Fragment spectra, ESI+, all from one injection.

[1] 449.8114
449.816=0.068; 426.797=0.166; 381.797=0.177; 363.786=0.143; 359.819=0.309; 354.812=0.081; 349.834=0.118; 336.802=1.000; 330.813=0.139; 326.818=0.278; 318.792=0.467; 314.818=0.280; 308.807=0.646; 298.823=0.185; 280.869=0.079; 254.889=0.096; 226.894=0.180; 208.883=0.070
Likely inorganic or metal-containing ion. Estimated probability 0.80. RT 12.5 min.

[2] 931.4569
478.228=0.148; 477.224=1.000 "C27H34NaO6+"; 389.172=0.040 "C23H26NaO4+"; 279.062=0.227 "C15H12NaO4+"; 111.117=0.079 "C8H15+"; 69.070=0.038
Likely formula C27H34O6 ([2M+Na]+, ion C54H68NaO12+). Class: Benzene and substituted derivatives. Another ion of the same compound would help confirm this. Estimated probability 0.83. RT 8.0 min.

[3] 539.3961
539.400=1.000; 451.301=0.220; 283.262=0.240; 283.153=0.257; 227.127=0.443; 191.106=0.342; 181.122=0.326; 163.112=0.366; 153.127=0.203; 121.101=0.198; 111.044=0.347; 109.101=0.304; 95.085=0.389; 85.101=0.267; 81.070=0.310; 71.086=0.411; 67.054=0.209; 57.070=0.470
Fragments with one fitting formula: 163.112 C11H15O+, 153.127 C10H17O+, 121.101 C9H13+, 111.044 C6H7O2+, 109.101 C8H13+, 95.085 C7H11+, 85.101 C6H13+, 81.070 C6H9+, 71.086 C5H11+, 67.054 C5H7+, 57.070 C4H9+. Candidate ion formulas, none certain: C28H59O7S+ 0.14. RT 8.6 min.

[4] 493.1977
493.198=1.000 "precursor"; 413.323=0.059; 215.127=0.050 "C11H19O4+"; 125.096=0.016 "C8H13O+"; 123.117=0.015 "C9H15+"; 109.101=0.034 "C8H13+"; 107.085=0.016 "C8H11+"; 95.086=0.029 "C7H11+"; 93.070=0.016 "C7H9+"; 91.054=0.026 "C7H7+"; 89.060=0.024; 83.085=0.019 "C6H11+"; 81.070=0.030 "C6H9+"; 71.085=0.032 "C5H11+"; 69.070=0.022 "C5H9+"; 67.054=0.023 "C5H7+"; 59.049=0.016 "C3H7O+"; 57.070=0.022 "C4H9+"
Likely formula C27H34O6 ([M+K]+, ion C27H34KO6+). Another ion of the same compound would help confirm this. Estimated probability 0.71. RT 8.0 min.

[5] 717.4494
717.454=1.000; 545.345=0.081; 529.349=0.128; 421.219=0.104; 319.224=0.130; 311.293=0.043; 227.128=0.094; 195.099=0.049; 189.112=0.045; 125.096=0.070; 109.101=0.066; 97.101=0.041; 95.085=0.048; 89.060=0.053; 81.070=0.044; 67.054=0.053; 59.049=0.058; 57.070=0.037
Fragments with one fitting formula: 125.096 C8H13O+, 109.101 C8H13+, 97.101 C7H13+, 95.085 C7H11+, 89.060 C4H9O2+, 81.070 C6H9+, 67.054 C5H7+, 59.049 C3H7O+, 57.070 C4H9+. RT 8.5 min.

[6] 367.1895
149.023=0.033; 131.085=0.029; 111.117=0.111 "C8H15+"; 92.057=0.045; 91.054=1.000 "C7H7+"; 69.070=0.151 "C5H9+"
Likely formula C23H26O4 ([M+H]+, ion C23H27O4+). Class: Benzene and substituted derivatives. Estimated probability 0.90. RT 8.0 min.

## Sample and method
Source given for the study: built environment
MS platform: Q Exactive
Study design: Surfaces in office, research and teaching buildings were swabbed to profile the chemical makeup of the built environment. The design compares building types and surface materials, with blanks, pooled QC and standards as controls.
Sample metadata: method: C18 positive ESI Q Exactive Plus; material: cloth surface swab; extract: 50% ethanol; setting: office building; surface location: floor_addIfOfficeOrLab
Project: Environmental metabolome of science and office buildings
Tags: built environment
Accession: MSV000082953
